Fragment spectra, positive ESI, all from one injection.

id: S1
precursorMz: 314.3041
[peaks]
314.3028 : 10000 (C19H40NO2+ (precursor))
104.1053 : 4783 (C5H14NO+)
86.0945 : 824 (C5H12N+)
296.2957 : 574
105.1092 : 560
298.3101 : 301
299.2494 : 292
312.2604 : 231
211.2052 : 204 (C14H27O+)
Interpretation: C19H40NO2+; most likely C19H39NO2 as [M+H]+. No structure assigned. Retention time: 6.7 min.
Possible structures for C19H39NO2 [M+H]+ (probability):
N-[(2R)-1-hydroxy-3-methylbutan-2-yl]tetradecanamide, CCCCCCCCCCCCCC(=O)NC(CO)C(C)C: 0.14
none of these: 0.86

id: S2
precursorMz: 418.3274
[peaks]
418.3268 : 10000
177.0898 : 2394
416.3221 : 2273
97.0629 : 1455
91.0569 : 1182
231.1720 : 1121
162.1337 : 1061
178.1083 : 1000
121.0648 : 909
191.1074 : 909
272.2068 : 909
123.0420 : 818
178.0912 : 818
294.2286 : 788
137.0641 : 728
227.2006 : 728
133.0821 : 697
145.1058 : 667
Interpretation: Ion formula probably C26H44NO3+. This scan alone may not settle the call. Retention time: 7.7 min.

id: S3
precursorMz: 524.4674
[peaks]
262.2500 : 10000 (C18H32N+)
506.4520 : 8369 (C32H60NO3+)
522.5956 : 5200
507.4638 : 3528
263.2518 : 3508
488.4458 : 2561 (C32H58NO2+)
476.4486 : 2379
280.2592 : 1674 (C18H34NO+)
521.3859 : 1290
123.1124 : 1129
281.2640 : 988
522.8506 : 887
214.1412 : 867 (C11H20NO3+)
233.2200 : 826
405.2290 : 746
251.2531 : 726
310.2755 : 726
507.3959 : 665
Interpretation: C32H62NO4+; most likely C32H61NO4 as [M+H]+. No structure assigned. Retention time: 8.7 min.

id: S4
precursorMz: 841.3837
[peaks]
841.3835 : 10000 (C39H62NaO18+ (precursor))
781.3597 : 2664
502.2909 : 2581
839.4058 : 2159
279.2078 : 1306
459.2428 : 1189
782.3690 : 930
721.3372 : 635
280.2114 : 630
503.2984 : 615
601.3071 : 610 (C26H49O15+)
541.2817 : 584
481.2520 : 539 (C27H38NaO6+)
838.4359 : 508
197.1290 : 457
722.3420 : 452
460.2554 : 437
339.2283 : 412
Interpretation: Ion formula probably C39H62NaO18+. Another ion of the same compound would help confirm this. Retention time: 6.1 min.

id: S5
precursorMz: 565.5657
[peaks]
565.5659 : 10000 (C36H73N2O2+ (precursor))
282.2775 : 5918 (C18H36NO+)
310.3092 : 5771 (C20H40NO+)
299.3033 : 1877 (C18H39N2O+)
283.2811 : 1771
311.3107 : 1200
309.3254 : 1158 (C20H41N2+)
281.2930 : 1010 (C18H37N2+)
327.3325 : 891 (C20H43N2O+)
312.3136 : 464
563.4876 : 315
300.3176 : 303
563.3879 : 285
98.9800 : 267
210.1306 : 249
329.3302 : 244
563.5229 : 238
Interpretation: [M+H]+ of C36H72N2O2; probably N-[2-(hexadecanoylamino)ethyl]octadecanamide, CCCCCCCCCCCCCCCCCC(=O)NCCNC(=O)CCCCCCCCCCCCCCC or a near isomer. Retention time: 9.1 min.
Possible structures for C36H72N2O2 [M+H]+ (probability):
N-[2-(hexadecanoylamino)ethyl]octadecanamide, CCCCCCCCCCCCCCCCCC(=O)NCCNC(=O)CCCCCCCCCCCCCCC: 0.71
none of these: 0.29

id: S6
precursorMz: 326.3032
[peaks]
326.3039 : 10000 (C20H40NO2+ (precursor))
102.0894 : 4392 (C5H12NO+)
103.0935 : 1004
310.3137 : 806
95.0843 : 523 (C7H11+)
81.0684 : 418 (C6H9+)
225.2143 : 418
83.0873 : 408
265.2635 : 356
187.2327 : 345
268.3043 : 324
86.1009 : 314
123.1158 : 314 (C9H15+)
185.0916 : 293
111.1144 : 282 (C8H15+)
275.2739 : 282
84.0788 : 272 (C5H10N+)
184.2003 : 272
Interpretation: C20H40NO2+; most likely C20H39NO2 as [M+H]+. No structure assigned. Retention time: 7.5 min.

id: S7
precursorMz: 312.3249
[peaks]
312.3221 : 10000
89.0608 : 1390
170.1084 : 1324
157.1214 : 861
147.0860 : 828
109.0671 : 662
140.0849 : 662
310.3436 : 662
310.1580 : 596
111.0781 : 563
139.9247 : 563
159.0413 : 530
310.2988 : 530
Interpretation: Ion formula probably C20H42NO+. This scan alone may not settle the call. Retention time: 9.0 min.

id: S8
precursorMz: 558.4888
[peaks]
262.2520 : 10000 (C18H32N+)
540.4768 : 5801
124.0864 : 5688
541.4781 : 3757
175.1315 : 3369 (C9H19O3+)
126.0627 : 2651
556.4354 : 2292
166.1237 : 2126
186.1215 : 1879
125.0888 : 1824
555.4316 : 1768
357.2771 : 1685
81.0275 : 1603
263.2560 : 1603
245.2340 : 1409
522.4680 : 1326
213.1579 : 1299
250.2537 : 1188
Interpretation: Ion formula probably C34H65NNaO3+. Another ion of the same compound would help confirm this. Retention time: 8.9 min.

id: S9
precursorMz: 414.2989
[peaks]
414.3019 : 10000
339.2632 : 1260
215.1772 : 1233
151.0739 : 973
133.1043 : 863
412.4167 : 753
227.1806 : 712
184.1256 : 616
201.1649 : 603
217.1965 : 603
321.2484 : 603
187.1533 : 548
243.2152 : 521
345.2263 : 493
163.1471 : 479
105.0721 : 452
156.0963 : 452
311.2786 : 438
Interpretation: Neutral losses: C2H5NO2 to 339.2632. Low-mass fragments fit 163.1471 C12H19+. No formula scored well. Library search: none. Retention time: 8.9 min.

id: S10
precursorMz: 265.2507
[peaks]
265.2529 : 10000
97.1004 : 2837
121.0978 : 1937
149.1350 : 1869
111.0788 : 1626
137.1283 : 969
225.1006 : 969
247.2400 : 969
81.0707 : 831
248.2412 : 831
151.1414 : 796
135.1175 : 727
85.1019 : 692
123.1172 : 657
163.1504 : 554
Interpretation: Composition C18H33O+; not identified further. Retention time: 7.4 min.

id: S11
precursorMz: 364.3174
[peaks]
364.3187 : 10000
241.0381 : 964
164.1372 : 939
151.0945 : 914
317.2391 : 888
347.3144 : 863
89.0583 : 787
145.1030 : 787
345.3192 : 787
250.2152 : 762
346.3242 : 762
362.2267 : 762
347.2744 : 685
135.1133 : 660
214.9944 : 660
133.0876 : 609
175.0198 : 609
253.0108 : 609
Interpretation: Composition C21H43NNaO2+; not identified further. Another ion of the same compound would help confirm this. Retention time: 7.4 min.

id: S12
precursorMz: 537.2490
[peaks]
537.2493 : 10000 (C32H33N4O4+ (precursor))
478.2334 : 1116
535.3289 : 601
405.2110 : 540 (C25H29N2O3+)
419.2198 : 485
479.2357 : 485
463.2191 : 476
403.1895 : 344
477.2256 : 341 (C30H29N4O2+)
404.1970 : 330
464.2164 : 250 (C31H30NO3+)
420.2227 : 247
406.2132 : 240
433.2360 : 231
480.2380 : 181
389.1735 : 170
418.2257 : 160 (C29H28N3+)
417.2047 : 158
Interpretation: C32H33N4O4+; most likely C32H32N4O4 as [M+H]+. No structure assigned. This scan alone may not settle the call. Retention time: 6.6 min.
Possible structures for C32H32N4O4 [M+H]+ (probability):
CCC1=C(C)C2=CC3=NC(=CC4=NC(=CC5=NC(=CC1=N2)C(C)=C5)C(C)=C4CCC(=O)O)C(CCC(=O)O)=C3C: 0.11
CCC1=C(C)C2=NC1=CC1=NC(=CC3=NC(=CC4=NC(=C2)C(C)=C4C(=O)O)C(CCC(=O)O)=C3C)C(C)=C1CC: 0.03
CC1=C(C)C2=NC1=CC1=NC(=CC3=NC(=CC4=NC(=C2)C(C)=C4C)C(C)=C3CCC(=O)O)C(CCC(=O)O)=C1C (in silico): 0.03
none of these: 0.83

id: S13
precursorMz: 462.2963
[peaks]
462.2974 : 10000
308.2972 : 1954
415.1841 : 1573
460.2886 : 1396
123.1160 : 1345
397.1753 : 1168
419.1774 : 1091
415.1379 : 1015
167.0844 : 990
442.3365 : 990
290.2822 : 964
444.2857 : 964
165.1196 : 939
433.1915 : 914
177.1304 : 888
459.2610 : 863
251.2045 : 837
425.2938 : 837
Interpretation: Ion formula probably C23H45NO6P+. Another ion of the same compound would help confirm this. Retention time: 5.9 min.

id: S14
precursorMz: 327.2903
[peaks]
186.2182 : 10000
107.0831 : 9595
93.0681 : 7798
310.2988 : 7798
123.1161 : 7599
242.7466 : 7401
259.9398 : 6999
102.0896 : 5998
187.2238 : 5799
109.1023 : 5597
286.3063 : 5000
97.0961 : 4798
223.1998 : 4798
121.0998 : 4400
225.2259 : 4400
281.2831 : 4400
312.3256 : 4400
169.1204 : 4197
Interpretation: Ion formula probably C20H39O3+. This scan alone may not settle the call. Retention time: 7.2 min.

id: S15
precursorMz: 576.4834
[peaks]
227.1987 : 10000 (C14H27O2+)
228.2007 : 1428
576.4849 : 1191 (C32H66NO7+ (precursor))
199.1659 : 690 (C12H23O2+)
83.0838 : 535 (C6H11+)
279.2350 : 487
367.3546 : 474 (C24H47O2+)
561.4873 : 447
573.3665 : 413
Interpretation: Tentatively CCCCCCCCCCCC(=O)OCCOCCOCCOCCOC(=O)CCCCCCCCCCC or a related isomer (C32H62O7, [M+NH4]+). Likely class: Glycerolipids. Retention time: 9.2 min.
Possible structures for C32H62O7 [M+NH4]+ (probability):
CCCCCCCCCCCC(=O)OCCOCCOCCOCCOC(=O)CCCCCCCCCCC: 0.61
none of these: 0.39

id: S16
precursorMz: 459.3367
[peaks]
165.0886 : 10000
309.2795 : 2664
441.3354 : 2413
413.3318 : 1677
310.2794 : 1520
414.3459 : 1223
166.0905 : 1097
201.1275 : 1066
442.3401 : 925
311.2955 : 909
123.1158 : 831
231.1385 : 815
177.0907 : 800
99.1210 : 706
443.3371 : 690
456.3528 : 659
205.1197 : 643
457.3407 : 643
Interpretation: Neutral losses: CH2O2 to 413.3318. Low-mass fragments fit 123.1158 C9H15+. No formula scored well. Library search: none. Retention time: 7.8 min.

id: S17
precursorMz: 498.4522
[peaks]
208.2049 : 10000 (C14H26N+)
480.4319 : 3984
462.4242 : 2876 (C30H56NO2+)
226.2188 : 2137
481.4456 : 1768
196.2026 : 1742 (C13H26N+)
209.2027 : 1451
495.5700 : 1425
98.9828 : 1187
308.9505 : 1135
224.2431 : 1055
289.8115 : 897
450.4203 : 871
177.0556 : 792
182.9862 : 792
245.2266 : 792 (C18H29+)
84.0884 : 739
459.2189 : 712
Interpretation: Composition C30H60NO4+; not identified further. This scan alone may not settle the call. Retention time: 8.5 min.

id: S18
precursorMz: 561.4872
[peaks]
561.4875 : 10000 (C36H65O4+ (precursor))
133.0837 : 9458
89.0583 : 5825
177.1115 : 4250
121.0625 : 2435 (C8H9O+)
155.0984 : 2198
146.0917 : 2111
124.0775 : 1764
221.1363 : 1528
291.2308 : 1431 (C19H31O2+)
80.0530 : 1375
87.0426 : 1343 (C4H7O2+)
165.0869 : 1333
227.1957 : 1306
85.1005 : 1208 (C6H13+)
102.0659 : 1199
199.1237 : 1139
127.1471 : 1125 (C9H19+)
Interpretation: Ion formula probably C36H65O4+. Retention time: 6.2 min.

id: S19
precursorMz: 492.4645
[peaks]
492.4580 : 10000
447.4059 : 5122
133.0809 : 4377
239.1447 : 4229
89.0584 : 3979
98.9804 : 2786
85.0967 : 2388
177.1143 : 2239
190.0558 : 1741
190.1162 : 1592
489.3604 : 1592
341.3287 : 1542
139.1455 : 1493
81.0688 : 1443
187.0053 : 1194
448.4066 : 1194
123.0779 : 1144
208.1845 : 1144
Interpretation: Neutral losses: C2H7N to 447.4059. Low-mass fragments fit 139.1455 C10H19+, 89.0584 C4H9O2+. No formula scored well. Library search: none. Retention time: 8.5 min.

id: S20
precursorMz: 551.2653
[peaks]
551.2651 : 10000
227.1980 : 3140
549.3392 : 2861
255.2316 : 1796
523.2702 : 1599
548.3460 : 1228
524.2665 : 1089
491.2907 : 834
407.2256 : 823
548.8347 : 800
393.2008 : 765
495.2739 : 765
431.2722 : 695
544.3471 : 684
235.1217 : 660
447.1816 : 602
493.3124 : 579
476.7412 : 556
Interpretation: Neutral losses: CO to 523.2702. No formula scored well. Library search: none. Retention time: 6.8 min.

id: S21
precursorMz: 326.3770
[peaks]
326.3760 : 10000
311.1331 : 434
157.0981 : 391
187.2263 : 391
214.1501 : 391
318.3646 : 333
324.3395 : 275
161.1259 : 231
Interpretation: Ion formula probably C22H48N+. This scan alone may not settle the call. Retention time: 8.3 min.

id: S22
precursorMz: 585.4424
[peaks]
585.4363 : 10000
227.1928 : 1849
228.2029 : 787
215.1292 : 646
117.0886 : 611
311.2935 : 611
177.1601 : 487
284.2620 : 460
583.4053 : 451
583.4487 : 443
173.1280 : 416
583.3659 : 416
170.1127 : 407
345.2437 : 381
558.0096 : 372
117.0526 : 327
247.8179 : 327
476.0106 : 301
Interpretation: Low-mass fragments fit 117.0526 C5H9O3+. No formula scored well. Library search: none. Retention time: 8.5 min.

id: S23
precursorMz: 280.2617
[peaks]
280.2592 : 10000 (C18H34NO+ (precursor))
245.2252 : 5942 (C18H29+)
81.0681 : 4307 (C6H9+)
97.1004 : 4258 (C7H13+)
263.2397 : 4158
95.0843 : 3984 (C7H11+)
123.1158 : 2673 (C9H15+)
109.1015 : 2500 (C8H13+)
142.1198 : 2054
149.1302 : 1931 (C11H17+)
128.1055 : 1832 (C7H14NO+)
147.1144 : 1807 (C11H15+)
151.1427 : 1758
184.1676 : 1758 (C11H22NO+)
111.0745 : 1411
83.0829 : 1337
153.1212 : 1337
155.1461 : 1312
Interpretation: Tentatively the lipid FA 18:2 amide (C18H33NO, [M+H]+). Retention time: 6.8 min.

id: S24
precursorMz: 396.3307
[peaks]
379.3046 : 10000 (C20H43O6+)
239.1489 : 2664 (C10H23O6+)
133.0836 : 2411 (C6H13O3+)
380.3067 : 1279
89.0585 : 1132 (C4H9O2+)
335.2747 : 776 (C18H39O5+)
320.2428 : 713
151.0991 : 671
195.1187 : 671
303.9482 : 629
134.0751 : 608
179.1525 : 608
269.1234 : 608
373.8223 : 566
90.0557 : 545
221.1358 : 545
85.0996 : 524 (C6H13+)
107.9646 : 524
Interpretation: C20H46NO6+; most likely C20H42O6 as [M+NH4]+. No structure assigned. Likely class: Organooxygen compounds. This scan alone may not settle the call. Retention time: 6.0 min.
Possible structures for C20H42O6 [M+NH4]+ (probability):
2-[2-[2-[2-(2-decoxyethoxy)ethoxy]ethoxy]ethoxy]ethanol, CCCCCCCCCCOCCOCCOCCOCCOCCO: 0.40
CCCCCCC(C)CCOCCOCCOCCOCCOCCO: 0.07
CCC(C)CCCCCCOCCOCCOCCOCCOCCO: 0.06
CC(C)CCCC(C)CCOCCOCCOCCOCCOCCO: 0.04
CC(C)CCCCCCCOCCOCCOCCOCCOCCO: 0.03
none of these: 0.40

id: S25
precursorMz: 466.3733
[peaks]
255.2300 : 10000 (C16H31O2+)
256.2342 : 1755
449.3483 : 1213
Interpretation: Tentatively CCCCCCCCCCCCCC(=O)OCCOCCOCCOCCOCCO or a related isomer (C24H48O7, [M+NH4]+). Retention time: 7.0 min.
Possible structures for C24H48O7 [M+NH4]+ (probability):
CCCCCCCCCCCCCC(=O)OCCOCCOCCOCCOCCO: 0.67
none of these: 0.33

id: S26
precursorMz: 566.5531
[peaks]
566.5483 : 10000 (C36H72NO3+ (precursor))
548.5406 : 8433 (C36H70NO2+)
284.2953 : 3169
266.2843 : 2123 (C18H36N+)
563.3799 : 1323
310.3100 : 1293 (C20H40NO+)
564.2146 : 1230
530.5110 : 1108
549.5486 : 1077
126.1317 : 1046
282.2733 : 1046
371.2417 : 1046
285.2951 : 831
139.0739 : 769 (C8H11O2+)
147.1185 : 769
182.0863 : 769
299.2240 : 769
509.4239 : 769
Interpretation: Composition C36H72NO3+; not identified further. This scan alone may not settle the call. Retention time: 10.2 min.

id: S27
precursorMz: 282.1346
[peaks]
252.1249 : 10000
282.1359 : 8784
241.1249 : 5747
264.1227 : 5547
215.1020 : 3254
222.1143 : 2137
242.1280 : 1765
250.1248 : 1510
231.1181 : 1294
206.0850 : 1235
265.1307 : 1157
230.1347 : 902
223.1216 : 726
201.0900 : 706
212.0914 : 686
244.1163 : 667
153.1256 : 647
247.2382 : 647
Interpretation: Neutral losses: H2O to 264.1227, C2H4O2 to 222.1143. No formula scored well. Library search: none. Retention time: 7.2 min.

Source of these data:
Organism or sample type: Homo sapiens
Acquired on: maXis impact HD
Study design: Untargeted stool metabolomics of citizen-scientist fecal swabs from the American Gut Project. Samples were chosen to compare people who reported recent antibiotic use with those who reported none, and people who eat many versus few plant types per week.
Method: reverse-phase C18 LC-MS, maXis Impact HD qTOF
Extract: 90% ethanol-water
Material: stool (fecal swab)
Title: American Gut Phase 1 - Metabolomics
